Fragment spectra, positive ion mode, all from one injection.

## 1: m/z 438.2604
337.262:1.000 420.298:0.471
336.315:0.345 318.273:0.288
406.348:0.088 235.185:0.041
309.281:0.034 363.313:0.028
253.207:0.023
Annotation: Tentative composition C22H36N3O6+. This scan alone may not settle the call. Eluted at 7.1 min.

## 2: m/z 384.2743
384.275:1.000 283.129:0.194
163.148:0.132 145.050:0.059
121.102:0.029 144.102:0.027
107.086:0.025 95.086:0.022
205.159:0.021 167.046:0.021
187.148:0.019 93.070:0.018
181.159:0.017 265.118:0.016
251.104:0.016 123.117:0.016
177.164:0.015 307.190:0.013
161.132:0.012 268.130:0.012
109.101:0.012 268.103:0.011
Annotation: Likely formula C21H37NO5 ([M+H]+, ion C21H38NO5+). Confidence 0.77. Eluted at 6.6 min.

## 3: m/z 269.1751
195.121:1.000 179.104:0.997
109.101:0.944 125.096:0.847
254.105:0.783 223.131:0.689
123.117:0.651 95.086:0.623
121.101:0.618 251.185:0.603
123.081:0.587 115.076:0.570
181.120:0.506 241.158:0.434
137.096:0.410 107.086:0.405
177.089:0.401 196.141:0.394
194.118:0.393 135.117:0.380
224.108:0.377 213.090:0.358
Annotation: Precursor loses C6H10O4 to 123.117. Tentative composition C15H25O4+. Confidence 0.57. Eluted at 6.7 min.

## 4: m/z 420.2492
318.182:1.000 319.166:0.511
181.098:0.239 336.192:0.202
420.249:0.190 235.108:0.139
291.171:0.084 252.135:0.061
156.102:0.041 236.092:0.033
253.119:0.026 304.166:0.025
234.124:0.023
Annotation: Fragments: 336.192 C17H26N3O4+, 319.166 C17H23N2O4+, 318.182 C17H24N3O3+, 181.098 C9H13N2O2+. Likely formula C22H33N3O5 ([M+H]+, ion C22H34N3O5+). Likely class: Carboxylic acids and derivatives. Confidence 0.71. Eluted at 6.8 min.

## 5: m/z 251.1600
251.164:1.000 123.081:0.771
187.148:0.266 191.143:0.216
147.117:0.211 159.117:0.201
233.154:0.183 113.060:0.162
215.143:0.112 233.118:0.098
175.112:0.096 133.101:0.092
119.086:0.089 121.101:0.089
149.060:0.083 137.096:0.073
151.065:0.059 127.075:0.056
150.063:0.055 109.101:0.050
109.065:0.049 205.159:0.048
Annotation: By mass alone: 109.101 C8H13+. Eluted at 6.3 min.

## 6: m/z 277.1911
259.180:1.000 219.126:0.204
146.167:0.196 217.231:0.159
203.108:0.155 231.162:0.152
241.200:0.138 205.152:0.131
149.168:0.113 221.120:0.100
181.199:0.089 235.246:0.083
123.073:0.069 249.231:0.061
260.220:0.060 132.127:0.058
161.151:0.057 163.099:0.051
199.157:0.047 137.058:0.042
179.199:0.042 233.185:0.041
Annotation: Precursor loses H2O to 259.180. Tentative composition C16H25N2O2+. Confidence 0.84. Eluted at 6.4 min.
Chance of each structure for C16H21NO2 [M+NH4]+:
0.10 Ramelteon, CCC(=O)NCCC1CCc2ccc3c(c21)CCO3
0.90 something else

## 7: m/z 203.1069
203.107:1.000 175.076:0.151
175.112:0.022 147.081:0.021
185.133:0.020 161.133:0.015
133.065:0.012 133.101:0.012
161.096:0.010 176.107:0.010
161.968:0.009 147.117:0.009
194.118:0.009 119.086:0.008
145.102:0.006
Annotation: Precursor loses CO to 175.112, C2H4 to 175.076. Tentative composition C13H15O2+. This spectrum alone may not be enough to confirm it. Confidence 0.70. Eluted at 6.6 min.

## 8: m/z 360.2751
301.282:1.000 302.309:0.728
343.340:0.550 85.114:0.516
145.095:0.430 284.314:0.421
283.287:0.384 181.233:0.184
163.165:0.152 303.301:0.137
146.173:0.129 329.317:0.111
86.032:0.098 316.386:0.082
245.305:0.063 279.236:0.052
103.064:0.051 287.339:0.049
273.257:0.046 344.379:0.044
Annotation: Tentative composition C19H38NO5+. This scan alone may not settle the call. Eluted at 6.5 min.

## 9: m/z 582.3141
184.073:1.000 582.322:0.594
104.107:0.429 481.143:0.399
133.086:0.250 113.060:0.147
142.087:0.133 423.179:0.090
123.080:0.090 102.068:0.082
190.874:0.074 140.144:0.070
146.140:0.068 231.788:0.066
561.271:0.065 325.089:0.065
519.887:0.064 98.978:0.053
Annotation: By mass alone: 146.140 C5H16N5+, 140.144 C9H18N+, 104.107 C5H14NO+. Commonly read as 104.107 (choline), though other structures fit. Eluted at 6.3 min.

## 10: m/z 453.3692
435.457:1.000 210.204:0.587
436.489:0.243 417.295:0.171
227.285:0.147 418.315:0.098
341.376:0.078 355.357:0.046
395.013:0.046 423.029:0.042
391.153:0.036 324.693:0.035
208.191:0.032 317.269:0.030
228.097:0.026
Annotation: Tentative composition C26H49N2O4+. This scan alone may not settle the call. Some main peaks are unassigned, so the spectrum may be mixed. Eluted at 6.9 min.

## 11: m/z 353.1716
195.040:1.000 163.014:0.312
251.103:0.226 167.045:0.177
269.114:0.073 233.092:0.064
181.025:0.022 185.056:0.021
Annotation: Formula candidates: C17H25N2O6+ (score 0.18, explains 100%). Eluted at 6.5 min.

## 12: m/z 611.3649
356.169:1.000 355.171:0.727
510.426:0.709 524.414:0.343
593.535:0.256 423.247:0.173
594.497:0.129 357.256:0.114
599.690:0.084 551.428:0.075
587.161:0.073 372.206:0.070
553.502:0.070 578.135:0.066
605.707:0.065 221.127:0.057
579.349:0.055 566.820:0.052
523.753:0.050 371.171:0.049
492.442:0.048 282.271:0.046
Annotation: Likely siloxane background ion. This scan alone may not settle the call. Confidence 0.93. Eluted at 7.0 min.

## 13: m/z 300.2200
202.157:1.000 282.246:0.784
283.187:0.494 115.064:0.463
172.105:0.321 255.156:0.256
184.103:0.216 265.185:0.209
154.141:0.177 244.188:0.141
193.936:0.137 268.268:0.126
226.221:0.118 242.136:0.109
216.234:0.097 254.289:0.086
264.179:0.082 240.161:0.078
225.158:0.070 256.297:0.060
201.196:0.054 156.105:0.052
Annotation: Precursor loses H2O + NH3 to 265.185, C2H2O3 to 226.221. Eluted at 6.2 min.

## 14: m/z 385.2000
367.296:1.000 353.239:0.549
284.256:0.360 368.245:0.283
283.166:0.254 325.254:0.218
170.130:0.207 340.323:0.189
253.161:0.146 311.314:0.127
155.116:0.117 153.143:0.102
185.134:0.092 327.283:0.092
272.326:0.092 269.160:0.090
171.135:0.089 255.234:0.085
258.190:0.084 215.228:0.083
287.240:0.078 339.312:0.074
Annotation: Tentative composition C23H29O5+. Some main peaks are unassigned, so the spectrum may be mixed. Eluted at 6.1 min.

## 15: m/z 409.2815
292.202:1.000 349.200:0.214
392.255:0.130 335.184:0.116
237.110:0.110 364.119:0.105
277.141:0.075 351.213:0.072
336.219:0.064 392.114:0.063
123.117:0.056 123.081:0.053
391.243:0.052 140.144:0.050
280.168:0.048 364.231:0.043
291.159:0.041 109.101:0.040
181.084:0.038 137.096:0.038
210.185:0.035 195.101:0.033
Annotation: Precursor loses NH3 to 392.255. By mass alone: 123.117 C9H15+. Formula candidates: C21H37N4O4+ (score 0.47, explains 83%). Eluted at 6.5 min.

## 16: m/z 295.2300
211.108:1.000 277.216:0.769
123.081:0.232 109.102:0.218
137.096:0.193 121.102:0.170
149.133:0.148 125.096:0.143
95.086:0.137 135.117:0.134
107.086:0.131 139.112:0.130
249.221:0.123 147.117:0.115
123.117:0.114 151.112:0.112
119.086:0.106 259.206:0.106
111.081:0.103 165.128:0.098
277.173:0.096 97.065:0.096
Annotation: By mass alone: 95.086 C7H11+. Eluted at 6.8 min.

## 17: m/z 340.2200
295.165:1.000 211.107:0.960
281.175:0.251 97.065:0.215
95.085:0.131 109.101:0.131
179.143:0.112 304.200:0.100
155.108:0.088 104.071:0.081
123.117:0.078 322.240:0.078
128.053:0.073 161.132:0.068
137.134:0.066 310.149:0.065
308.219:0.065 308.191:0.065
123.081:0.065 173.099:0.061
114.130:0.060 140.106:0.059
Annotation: By mass alone: 109.101 C8H13+, 104.071 C4H10NO2+, 95.085 C7H11+. Eluted at 7.1 min.

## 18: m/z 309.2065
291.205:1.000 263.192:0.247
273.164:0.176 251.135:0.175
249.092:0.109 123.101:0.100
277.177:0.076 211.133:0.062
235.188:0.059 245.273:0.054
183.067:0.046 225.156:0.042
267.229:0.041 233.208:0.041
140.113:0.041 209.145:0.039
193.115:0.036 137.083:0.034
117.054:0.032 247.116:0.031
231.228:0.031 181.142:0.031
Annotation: The ion is C18H29O4+. This scan alone may not settle the call. Some main peaks are unassigned, so the spectrum may be mixed. Eluted at 6.4 min.

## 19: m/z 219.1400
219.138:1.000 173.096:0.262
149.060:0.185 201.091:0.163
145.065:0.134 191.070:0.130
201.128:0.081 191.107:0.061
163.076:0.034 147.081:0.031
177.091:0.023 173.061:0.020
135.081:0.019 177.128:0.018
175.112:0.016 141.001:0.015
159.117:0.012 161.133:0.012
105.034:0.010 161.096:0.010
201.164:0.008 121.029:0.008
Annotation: Main product ions: 173.096 C12H13O+, 149.060 C9H9O2+. Likely formula C14H18O2 ([M+H]+, ion C14H19O2+). Confidence 0.82. Eluted at 6.4 min.

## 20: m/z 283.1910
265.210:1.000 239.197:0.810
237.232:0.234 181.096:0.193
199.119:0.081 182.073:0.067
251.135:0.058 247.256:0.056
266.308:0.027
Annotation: Tentative composition C16H27O4+. This scan alone may not settle the call. Some main peaks are unassigned, so the spectrum may be mixed. Eluted at 6.5 min.

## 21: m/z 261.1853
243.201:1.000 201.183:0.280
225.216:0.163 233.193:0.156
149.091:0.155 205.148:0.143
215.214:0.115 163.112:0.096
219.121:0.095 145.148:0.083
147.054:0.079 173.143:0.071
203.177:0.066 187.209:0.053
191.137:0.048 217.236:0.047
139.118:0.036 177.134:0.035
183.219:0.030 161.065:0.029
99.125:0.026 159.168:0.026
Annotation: The ion is C17H25O2+. This scan alone may not settle the call. Some main peaks are unassigned, so the spectrum may be mixed. Eluted at 6.4 min.

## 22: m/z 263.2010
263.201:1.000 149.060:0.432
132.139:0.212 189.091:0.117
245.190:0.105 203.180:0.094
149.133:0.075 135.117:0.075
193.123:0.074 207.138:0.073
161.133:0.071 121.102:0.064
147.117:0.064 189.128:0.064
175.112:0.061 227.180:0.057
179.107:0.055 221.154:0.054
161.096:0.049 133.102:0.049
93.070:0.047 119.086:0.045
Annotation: Precursor loses H2O to 245.190, 2 H2O to 227.180, C4H8 to 207.138, C2H4O2 to 203.180. Tentatively the lipid FA 17:4 (C17H26O2, [M+H]+). Confidence 0.69. Eluted at 6.7 min.

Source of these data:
Source: Mus musculus; MERS coronavirus
Acquired on: LTQ Orbitrap Velos
This injection: method: lipidomics LC-MS/MS positive mode, LTQ Orbitrap Velos, HSS T3; strain: C57BL/6J-hDPP4; treatment: icMERS-CoV MA1 infection, 5x10^4 pfu; material: lung; time: day 2; dose: 5x10^4 pfu
Data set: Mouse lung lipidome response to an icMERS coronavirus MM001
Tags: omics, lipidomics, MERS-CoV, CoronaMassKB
